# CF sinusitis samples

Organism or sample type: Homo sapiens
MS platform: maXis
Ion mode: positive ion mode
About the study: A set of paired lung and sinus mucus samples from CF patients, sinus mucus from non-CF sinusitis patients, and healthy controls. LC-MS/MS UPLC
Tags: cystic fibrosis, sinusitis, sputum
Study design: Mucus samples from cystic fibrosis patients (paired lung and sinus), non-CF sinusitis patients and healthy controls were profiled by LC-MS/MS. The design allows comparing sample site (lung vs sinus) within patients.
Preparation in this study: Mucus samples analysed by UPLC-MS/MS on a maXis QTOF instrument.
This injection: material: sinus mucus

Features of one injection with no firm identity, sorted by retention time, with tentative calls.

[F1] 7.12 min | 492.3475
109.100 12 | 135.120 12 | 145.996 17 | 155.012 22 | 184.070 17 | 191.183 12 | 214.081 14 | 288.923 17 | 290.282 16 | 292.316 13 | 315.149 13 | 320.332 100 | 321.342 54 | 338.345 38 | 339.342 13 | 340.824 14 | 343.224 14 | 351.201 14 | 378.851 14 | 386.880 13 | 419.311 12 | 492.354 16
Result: A weak lead: LPE O-20:2, C25H50NO6P, [M+H]+.

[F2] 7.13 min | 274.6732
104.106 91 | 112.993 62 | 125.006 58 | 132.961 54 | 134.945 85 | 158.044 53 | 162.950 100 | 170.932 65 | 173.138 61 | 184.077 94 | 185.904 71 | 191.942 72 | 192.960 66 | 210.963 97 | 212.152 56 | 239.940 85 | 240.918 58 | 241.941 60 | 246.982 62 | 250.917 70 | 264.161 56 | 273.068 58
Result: Likely inorganic or metal-containing ion.

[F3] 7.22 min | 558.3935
98.984 11 | 104.107 13 C5H14NO+ | 105.113 10 | 123.042 9 C5H8NaO2+ | 125.026 9 | 220.938 9 | 229.111 9 | 296.287 10 | 309.906 9 | 316.889 10 | 323.080 13 | 384.937 11 | 389.095 10 | 398.300 8 | 455.193 9 | 477.728 11 | 497.303 9 | 499.218 10 | 499.319 100 C25H49NaO6P+ (loss of C3H9N) | 500.326 26 | 501.318 9 | 558.400 13
Result: Tentative composition C28H58NNaO6P+.
Ranked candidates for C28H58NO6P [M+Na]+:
37% CCCCCCCCCCCCCCCCCCOCC(CP(=O)([O-])OCC[N+](C)(C)C)OC(C)=O
8% CCCCCCCCCCCCCCCCCCOCC(COP(=O)([O-])CC[N+](C)(C)C)OC(C)=O
4% 1-octadecyl-2-(1E-ethenyl)-glycero-3-phosphocholine, C=COC(COCCCCCCCCCCCCCCCCCC)COP(=O)([O-])OCC[N+](C)(C)C
51% none of these

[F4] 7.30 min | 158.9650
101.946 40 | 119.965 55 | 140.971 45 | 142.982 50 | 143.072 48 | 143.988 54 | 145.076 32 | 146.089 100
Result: Likely inorganic or metal-containing ion.

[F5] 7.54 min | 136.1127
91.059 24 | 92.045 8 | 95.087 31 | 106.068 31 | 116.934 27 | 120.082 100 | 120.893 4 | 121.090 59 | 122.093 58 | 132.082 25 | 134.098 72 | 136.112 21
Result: The ion is C9H14N+. A better scan would help confirm this.

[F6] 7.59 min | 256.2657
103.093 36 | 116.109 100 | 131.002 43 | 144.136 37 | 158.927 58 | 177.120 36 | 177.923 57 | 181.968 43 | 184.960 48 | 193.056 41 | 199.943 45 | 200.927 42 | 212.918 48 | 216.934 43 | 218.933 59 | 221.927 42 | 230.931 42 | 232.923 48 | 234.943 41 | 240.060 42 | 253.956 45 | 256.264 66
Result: Tentative composition C16H34NO+. Much of the strong signal is not assigned to this ion.

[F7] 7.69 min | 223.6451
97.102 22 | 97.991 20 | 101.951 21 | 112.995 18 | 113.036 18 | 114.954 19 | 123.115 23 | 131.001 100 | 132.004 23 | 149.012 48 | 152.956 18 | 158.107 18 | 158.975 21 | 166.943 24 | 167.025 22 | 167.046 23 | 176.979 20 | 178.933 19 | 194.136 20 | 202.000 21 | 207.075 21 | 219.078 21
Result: Formula: undetermined. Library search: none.

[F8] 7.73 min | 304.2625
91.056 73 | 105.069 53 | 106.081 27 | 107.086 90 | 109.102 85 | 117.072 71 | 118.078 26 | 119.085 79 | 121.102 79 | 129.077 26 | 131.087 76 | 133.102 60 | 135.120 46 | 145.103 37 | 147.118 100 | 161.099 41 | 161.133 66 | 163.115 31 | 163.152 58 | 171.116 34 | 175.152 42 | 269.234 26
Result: Tentative composition C18H35NNaO+. Another ion of the same compound would help confirm this. Much of the strong signal is not assigned to this ion.

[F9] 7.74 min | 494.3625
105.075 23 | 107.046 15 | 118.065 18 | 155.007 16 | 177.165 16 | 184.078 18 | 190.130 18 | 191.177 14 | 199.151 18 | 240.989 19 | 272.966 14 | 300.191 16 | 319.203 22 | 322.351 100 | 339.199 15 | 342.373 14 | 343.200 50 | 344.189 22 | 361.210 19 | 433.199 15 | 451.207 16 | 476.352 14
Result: Tentative composition C25H53NO6P+. A better scan would help confirm this.

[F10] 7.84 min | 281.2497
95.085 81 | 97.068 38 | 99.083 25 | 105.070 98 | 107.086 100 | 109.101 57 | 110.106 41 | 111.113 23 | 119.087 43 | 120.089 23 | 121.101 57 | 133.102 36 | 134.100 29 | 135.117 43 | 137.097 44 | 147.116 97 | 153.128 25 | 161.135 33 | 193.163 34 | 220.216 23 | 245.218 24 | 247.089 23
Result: The ion is C18H33O2+.

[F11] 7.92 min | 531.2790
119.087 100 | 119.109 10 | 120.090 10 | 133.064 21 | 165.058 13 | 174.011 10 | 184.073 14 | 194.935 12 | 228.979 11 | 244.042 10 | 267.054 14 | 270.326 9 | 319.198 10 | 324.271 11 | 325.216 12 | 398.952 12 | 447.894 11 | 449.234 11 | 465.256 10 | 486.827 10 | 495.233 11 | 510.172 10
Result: Formula: undetermined. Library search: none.

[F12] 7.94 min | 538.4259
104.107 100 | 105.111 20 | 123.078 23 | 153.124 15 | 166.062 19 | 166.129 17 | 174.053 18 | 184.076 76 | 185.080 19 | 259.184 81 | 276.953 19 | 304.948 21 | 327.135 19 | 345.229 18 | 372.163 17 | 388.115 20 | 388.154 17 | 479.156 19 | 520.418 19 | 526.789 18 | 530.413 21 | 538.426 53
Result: Tentative composition C28H61NO6P+.

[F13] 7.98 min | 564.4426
103.868 3 | 104.107 100 C5H14NO+ | 105.109 16 | 125.001 6 C2H6O4P+ | 126.007 3 | 166.063 3 | 166.088 3 | 184.074 36 C5H15NO4P+ | 185.080 3 | 199.041 3 | 226.958 3 | 307.298 3 | 340.887 3 | 349.212 3 | 367.891 3 | 403.248 3 | 411.822 3 | 452.823 3 | 481.511 3 | 562.360 5 | 562.433 3 | 564.442 45 C30H63NO6P+ (precursor)
Result: Probably LPC O-22:1, C30H62NO6P, as [M+H]+. A better scan would help confirm this.

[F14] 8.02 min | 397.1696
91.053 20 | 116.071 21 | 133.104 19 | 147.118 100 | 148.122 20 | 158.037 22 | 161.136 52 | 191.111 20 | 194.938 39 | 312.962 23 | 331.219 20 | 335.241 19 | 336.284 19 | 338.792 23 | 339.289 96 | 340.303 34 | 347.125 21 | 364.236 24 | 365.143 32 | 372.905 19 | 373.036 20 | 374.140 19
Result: Losses from the precursor: CH4O to 365.143. Formula: undetermined. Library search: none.

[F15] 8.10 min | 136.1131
92.057 23 | 106.064 17 | 107.067 19 | 108.076 13 | 116.934 20 | 120.081 66 C8H10N+ (loss of CH4) | 121.088 100 C8H11N+• | 121.138 6 | 122.096 21 | 134.097 33 | 136.116 38
Result: The ion is C9H14N+. A better scan would help confirm this.

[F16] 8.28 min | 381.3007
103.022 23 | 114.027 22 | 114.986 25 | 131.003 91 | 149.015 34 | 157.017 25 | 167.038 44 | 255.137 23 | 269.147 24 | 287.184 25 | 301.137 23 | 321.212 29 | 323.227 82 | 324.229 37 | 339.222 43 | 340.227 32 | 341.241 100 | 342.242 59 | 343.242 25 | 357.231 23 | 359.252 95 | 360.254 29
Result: The ion is C21H42NaO4+. Another ion of the same compound would help confirm this. Much of the strong signal is not assigned to this ion.

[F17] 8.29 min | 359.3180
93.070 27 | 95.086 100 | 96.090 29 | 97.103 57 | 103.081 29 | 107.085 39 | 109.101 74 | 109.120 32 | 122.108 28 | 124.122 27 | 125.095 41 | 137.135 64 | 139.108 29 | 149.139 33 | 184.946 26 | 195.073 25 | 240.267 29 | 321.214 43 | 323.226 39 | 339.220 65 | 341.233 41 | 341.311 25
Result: The ion is C21H43O4+. Much of the strong signal is not assigned to this ion.

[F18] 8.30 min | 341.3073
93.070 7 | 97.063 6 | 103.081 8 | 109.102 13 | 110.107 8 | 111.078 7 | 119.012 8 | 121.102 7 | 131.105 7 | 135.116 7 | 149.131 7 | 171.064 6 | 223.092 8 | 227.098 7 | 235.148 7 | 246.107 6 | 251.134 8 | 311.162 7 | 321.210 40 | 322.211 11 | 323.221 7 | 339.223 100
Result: Tentative composition C21H41O3+. Much of the strong signal is not assigned to this ion.

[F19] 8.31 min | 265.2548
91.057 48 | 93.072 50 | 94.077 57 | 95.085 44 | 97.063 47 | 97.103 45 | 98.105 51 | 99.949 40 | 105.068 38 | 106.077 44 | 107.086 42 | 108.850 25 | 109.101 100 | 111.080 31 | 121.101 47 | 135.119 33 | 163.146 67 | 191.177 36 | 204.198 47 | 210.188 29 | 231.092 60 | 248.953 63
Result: Tentative composition C18H33O+. Much of the strong signal is not assigned to this ion.

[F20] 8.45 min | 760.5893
104.104 2 | 133.088 2 | 146.981 2 | 149.139 3 | 179.117 2 | 184.075 100 C5H15NO4P+ | 185.077 10 | 186.082 4 | 262.918 3 | 270.984 2 | 271.158 2 | 378.290 2 | 381.302 2 | 401.205 3 | 422.787 3 | 478.337 3 | 582.803 2 | 653.536 3 | 697.500 3 | 698.486 2 | 757.559 3 | 760.589 11 C42H83NO8P+ (precursor)
Result: Ion C42H83NO8P+, likely [M+H]+ of C42H82NO8P; structure open.

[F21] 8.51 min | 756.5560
103.075 7 | 146.983 20 C2H5NaO4P+ | 164.070 8 | 165.099 8 | 179.066 7 | 184.075 100 | 210.928 7 | 337.281 8 | 418.782 7 | 448.821 7 | 460.290 8 | 552.513 7 | 573.484 27 | 574.491 8 | 613.549 8 | 694.691 8 | 697.483 23 C37H71NaO8P+ (loss of C3H9N) | 698.484 23 | 699.475 14 | 753.082 7 | 753.530 9 | 756.548 27
Result: Tentative composition C40H80NNaO8P+. Likely class: Glycerophospholipids.

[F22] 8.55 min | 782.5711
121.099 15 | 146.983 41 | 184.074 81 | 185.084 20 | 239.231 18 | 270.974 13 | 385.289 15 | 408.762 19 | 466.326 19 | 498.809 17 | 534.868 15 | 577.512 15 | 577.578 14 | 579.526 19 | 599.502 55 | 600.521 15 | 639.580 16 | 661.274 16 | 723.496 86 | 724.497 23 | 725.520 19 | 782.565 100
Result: Losses from the precursor: C3H9N to 723.496. Formula: undetermined. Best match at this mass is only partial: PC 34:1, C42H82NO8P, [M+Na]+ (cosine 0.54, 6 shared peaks).
